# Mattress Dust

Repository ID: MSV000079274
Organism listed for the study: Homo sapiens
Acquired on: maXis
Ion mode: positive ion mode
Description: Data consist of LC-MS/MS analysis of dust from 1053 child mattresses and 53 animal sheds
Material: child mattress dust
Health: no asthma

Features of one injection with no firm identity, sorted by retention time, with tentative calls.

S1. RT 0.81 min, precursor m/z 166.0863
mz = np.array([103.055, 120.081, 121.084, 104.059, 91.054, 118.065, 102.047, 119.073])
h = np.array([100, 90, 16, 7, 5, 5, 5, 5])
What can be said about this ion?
Losses from the precursor: CH2O2 to 120.081. [M+H]+ of C9H11NO2; a weak lead is Phenylalanine, NC(Cc1ccccc1)C(=O)O or something close to it. Confidence 0.53.
Structure candidates for C9H11NO2 [M+H]+, most likely first: Phenylalanine, NC(Cc1ccccc1)C(=O)O, p=0.36 | something else, p=0.64

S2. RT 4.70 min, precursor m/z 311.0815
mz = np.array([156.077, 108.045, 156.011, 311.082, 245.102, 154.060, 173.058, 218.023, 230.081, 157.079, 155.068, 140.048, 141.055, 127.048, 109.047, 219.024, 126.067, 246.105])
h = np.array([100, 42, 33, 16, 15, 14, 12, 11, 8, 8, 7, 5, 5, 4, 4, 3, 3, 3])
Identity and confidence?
[M+H]+ of C12H14N4O4S, probably Sulfadimethoxine, COc1cc(NS(=O)(=O)c2ccc(N)cc2)nc(OC)n1. Confidence 0.78.
Structure candidates for C12H14N4O4S [M+H]+, most likely first: Sulfadimethoxine, COc1cc(NS(=O)(=O)c2ccc(N)cc2)nc(OC)n1, p=0.78 | sulphamoprine, COc1cc(OC)nc(NS(=O)(=O)c2ccc(N)cc2)n1, p=0.09 | Sulfadoxine, COc1ncnc(NS(=O)(=O)c2ccc(N)cc2)c1OC, p=0.05 | something else, p=0.08

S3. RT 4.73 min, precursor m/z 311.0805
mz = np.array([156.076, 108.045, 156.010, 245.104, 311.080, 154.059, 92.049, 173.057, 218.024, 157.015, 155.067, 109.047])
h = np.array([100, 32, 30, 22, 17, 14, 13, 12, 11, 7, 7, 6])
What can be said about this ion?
[M+H]+ of C12H14N4O4S, probably Sulfadimethoxine, COc1cc(NS(=O)(=O)c2ccc(N)cc2)nc(OC)n1. Likely class: Benzene and substituted derivatives. Confidence 0.79.
Structure candidates for C12H14N4O4S [M+H]+, most likely first: Sulfadimethoxine, COc1cc(NS(=O)(=O)c2ccc(N)cc2)nc(OC)n1, p=0.79 | sulphamoprine, COc1cc(OC)nc(NS(=O)(=O)c2ccc(N)cc2)n1, p=0.09 | Sulfadoxine, COc1ncnc(NS(=O)(=O)c2ccc(N)cc2)c1OC, p=0.05 | something else, p=0.07

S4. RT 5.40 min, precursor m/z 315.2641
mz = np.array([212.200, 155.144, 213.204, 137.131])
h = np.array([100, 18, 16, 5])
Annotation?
[M+H]+ of C17H34N2O3; best candidate, uncertain: 2-[3-(decanoylamino)propyl-dimethylazaniumyl]acetate, CCCCCCCCCC(=O)NCCC[N+](C)(C)CC(=O)[O-]. Confidence 0.54.
Structure candidates for C17H34N2O3 [M+H]+, most likely first: 2-[3-(decanoylamino)propyl-dimethylazaniumyl]acetate, CCCCCCCCCC(=O)NCCC[N+](C)(C)CC(=O)[O-], p=0.54 | something else, p=0.46

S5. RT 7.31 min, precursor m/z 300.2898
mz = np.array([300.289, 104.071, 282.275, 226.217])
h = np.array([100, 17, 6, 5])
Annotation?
Likely formula C18H37NO2 ([M+H]+, ion C18H38NO2+). Confidence 0.77.

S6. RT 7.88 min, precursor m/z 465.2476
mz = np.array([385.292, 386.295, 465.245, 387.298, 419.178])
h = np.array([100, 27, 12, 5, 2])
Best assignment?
Losses from the precursor: SO3 to 385.292. [M+Na]+ of C20H42O8S; a weak lead is CCCCCCCCCCCCOCCOCCOCCOCCOS(=O)(=O)O or something close to it. Confidence 0.66.
Structure candidates for C20H42O8S [M+Na]+, most likely first: CCCCCCCCCCCCOCCOCCOCCOCCOS(=O)(=O)O, p=0.66 | something else, p=0.34

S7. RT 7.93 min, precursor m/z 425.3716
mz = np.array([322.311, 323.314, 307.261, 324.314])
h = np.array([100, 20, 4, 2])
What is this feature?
[M+H]+ of C25H48N2O3; a weak lead is CCCCCCCCC=CCCCCCCCC(=O)NCCC[N+](C)(C)CC(=O)[O-] or something close to it. Confidence 0.69.
Structure candidates for C25H48N2O3 [M+H]+, most likely first: CCCCCCCCC=CCCCCCCCC(=O)NCCC[N+](C)(C)CC(=O)[O-], p=0.69 | something else, p=0.31

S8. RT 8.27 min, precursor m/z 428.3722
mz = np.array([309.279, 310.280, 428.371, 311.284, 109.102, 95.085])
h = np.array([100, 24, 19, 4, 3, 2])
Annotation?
[M]+ of C25H50NO4; a weak lead is CCCCCCCCC=CCCCCCCCC(=O)OCC[N+](C)(CCO)CCO or something close to it. Confidence 0.59.
Structure candidates for C25H50NO4 [M]+, most likely first: CCCCCCCCC=CCCCCCCCC(=O)OCC[N+](C)(CCO)CCO, p=0.59 | something else, p=0.41

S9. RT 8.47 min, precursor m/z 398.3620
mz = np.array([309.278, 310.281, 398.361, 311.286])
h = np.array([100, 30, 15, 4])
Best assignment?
[M]+ of C24H48NO3; a weak lead is CCCCCCCCC=CCCCCCCCC(=O)OCC[N+](C)(C)CCO or something close to it. Likely class: Fatty Acyls. Confidence 0.58.
Structure candidates for C24H48NO3 [M]+, most likely first: CCCCCCCCC=CCCCCCCCC(=O)OCC[N+](C)(C)CCO, p=0.58 | something else, p=0.42

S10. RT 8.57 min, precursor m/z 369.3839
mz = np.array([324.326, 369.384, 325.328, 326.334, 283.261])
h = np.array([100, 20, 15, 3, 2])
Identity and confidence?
Losses from the precursor: C2H7N to 324.326. [M+H]+ of C23H48N2O; probably Stearamidopropyl dimethylamine, CCCCCCCCCCCCCCCCCC(=O)NCCCN(C)C or a near isomer. Likely class: Fatty Acyls. Confidence 0.80.
Structure candidates for C23H48N2O [M+H]+, most likely first: Stearamidopropyl dimethylamine, CCCCCCCCCCCCCCCCCC(=O)NCCCN(C)C, p=0.80 | something else, p=0.20

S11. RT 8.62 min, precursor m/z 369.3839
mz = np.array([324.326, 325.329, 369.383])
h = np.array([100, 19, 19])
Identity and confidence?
Losses from the precursor: C2H7N to 324.326. [M+H]+ of C23H48N2O; probably Stearamidopropyl dimethylamine, CCCCCCCCCCCCCCCCCC(=O)NCCCN(C)C or a near isomer. Likely class: Fatty Acyls. Confidence 0.80.
Structure candidates for C23H48N2O [M+H]+, most likely first: Stearamidopropyl dimethylamine, CCCCCCCCCCCCCCCCCC(=O)NCCCN(C)C, p=0.80 | something else, p=0.20

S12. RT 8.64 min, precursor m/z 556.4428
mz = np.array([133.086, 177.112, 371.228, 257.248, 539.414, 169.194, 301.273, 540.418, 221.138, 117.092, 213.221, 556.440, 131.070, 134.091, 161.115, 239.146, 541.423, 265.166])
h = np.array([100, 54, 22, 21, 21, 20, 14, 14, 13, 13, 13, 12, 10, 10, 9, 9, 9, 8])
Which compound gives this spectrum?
Losses from the precursor: NH3 to 539.414. [M+NH4]+ of C28H58O9; a weak lead is Octaethylene glycol monododecyl ether, CCCCCCCCCCCCOCCOCCOCCOCCOCCOCCOCCOCCO or something close to it. Likely class: Organooxygen compounds. Confidence 0.59.
Structure candidates for C28H58O9 [M+NH4]+, most likely first: Octaethylene glycol monododecyl ether, CCCCCCCCCCCCOCCOCCOCCOCCOCCOCCOCCOCCO, p=0.59 | something else, p=0.41

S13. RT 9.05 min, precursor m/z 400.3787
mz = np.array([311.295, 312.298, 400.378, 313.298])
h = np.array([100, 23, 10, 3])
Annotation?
[M]+ of C24H50NO3; a weak lead is 2-hydroxyethyl-dimethyl-(2-octadecanoyloxyethyl)azanium, CCCCCCCCCCCCCCCCCC(=O)OCC[N+](C)(C)CCO or something close to it. Confidence 0.59.
Structure candidates for C24H50NO3 [M]+, most likely first: 2-hydroxyethyl-dimethyl-(2-octadecanoyloxyethyl)azanium, CCCCCCCCCCCCCCCCCC(=O)OCC[N+](C)(C)CCO, p=0.59 | something else, p=0.41

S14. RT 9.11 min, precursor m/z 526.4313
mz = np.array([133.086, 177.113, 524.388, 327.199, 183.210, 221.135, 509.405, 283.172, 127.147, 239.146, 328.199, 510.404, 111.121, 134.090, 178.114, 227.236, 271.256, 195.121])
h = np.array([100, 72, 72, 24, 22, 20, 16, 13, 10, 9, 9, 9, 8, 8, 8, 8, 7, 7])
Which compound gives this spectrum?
Losses from the precursor: NH3 to 509.405. Likely formula C27H56O8 ([M+NH4]+, ion C27H60NO8+). Likely class: Organooxygen compounds. Confidence 0.76.
Structure candidates for C27H56O8 [M+NH4]+, most likely first: CCCCCCCCCCCCCOCCOCCOCCOCCOCCOCCOCCO, p=0.18 | CC(C)CCCCCCCCCCOCCOCCOCCOCCOCCOCCOCCO, p=0.15 | something else, p=0.67

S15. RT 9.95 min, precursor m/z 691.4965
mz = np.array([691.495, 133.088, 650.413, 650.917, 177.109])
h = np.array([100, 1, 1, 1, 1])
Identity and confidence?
Tentative composition C35H72NaO11+. Another ion of the same compound would help confirm this.

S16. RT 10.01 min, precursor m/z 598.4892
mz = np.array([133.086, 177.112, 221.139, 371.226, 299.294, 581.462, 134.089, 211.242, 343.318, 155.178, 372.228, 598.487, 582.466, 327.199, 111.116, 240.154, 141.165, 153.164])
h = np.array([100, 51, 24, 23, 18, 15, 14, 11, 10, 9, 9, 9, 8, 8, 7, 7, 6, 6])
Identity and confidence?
Losses from the precursor: NH3 to 581.462. [M+NH4]+ of C31H64O9; a weak lead is CCCCCCCCCCCCCCCOCCOCCOCCOCCOCCOCCOCCOCCO or something close to it. Likely class: Organooxygen compounds. Confidence 0.51.
Structure candidates for C31H64O9 [M+NH4]+, most likely first: CCCCCCCCCCCCCCCOCCOCCOCCOCCOCCOCCOCCOCCO, p=0.41 | something else, p=0.59

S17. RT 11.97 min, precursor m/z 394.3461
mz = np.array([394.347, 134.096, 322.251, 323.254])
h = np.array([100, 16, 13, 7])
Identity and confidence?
[M+H]+ of C28H43N; best candidate, uncertain: DODPA, CC(C)(C)CC(C)(C)c1ccc(Nc2ccc(C(C)(C)CC(C)(C)C)cc2)cc1. Confidence 0.70.
Structure candidates for C28H43N [M+H]+, most likely first: DODPA, CC(C)(C)CC(C)(C)c1ccc(Nc2ccc(C(C)(C)CC(C)(C)C)cc2)cc1, p=0.70 | CCCCCC(C)(C)c1ccc(Nc2ccc(C(C)(C)CCCCC)cc2)cc1, p=0.12 | CCC(C)(C)C(C)(C)c1ccc(Nc2ccc(C(C)(C)C(C)(C)CC)cc2)cc1, p=0.04 | something else, p=0.14

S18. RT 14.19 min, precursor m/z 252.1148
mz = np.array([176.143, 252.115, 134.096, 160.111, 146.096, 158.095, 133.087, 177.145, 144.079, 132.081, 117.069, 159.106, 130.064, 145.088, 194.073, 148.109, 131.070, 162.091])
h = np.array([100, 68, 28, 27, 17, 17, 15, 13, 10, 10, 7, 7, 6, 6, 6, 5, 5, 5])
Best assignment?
Candidate ion formulas, none certain: C14H19ClNO+ 0.43; C12H18N3OS+ 0.09. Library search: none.

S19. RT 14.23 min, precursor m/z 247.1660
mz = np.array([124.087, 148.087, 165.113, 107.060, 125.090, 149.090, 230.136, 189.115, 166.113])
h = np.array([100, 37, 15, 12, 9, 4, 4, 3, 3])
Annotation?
Tentative composition C12H19N6+. Confidence 0.74.

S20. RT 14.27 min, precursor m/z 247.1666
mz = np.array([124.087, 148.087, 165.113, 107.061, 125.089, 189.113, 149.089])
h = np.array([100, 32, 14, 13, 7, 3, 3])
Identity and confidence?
Tentative composition C12H19N6+. Confidence 0.74.
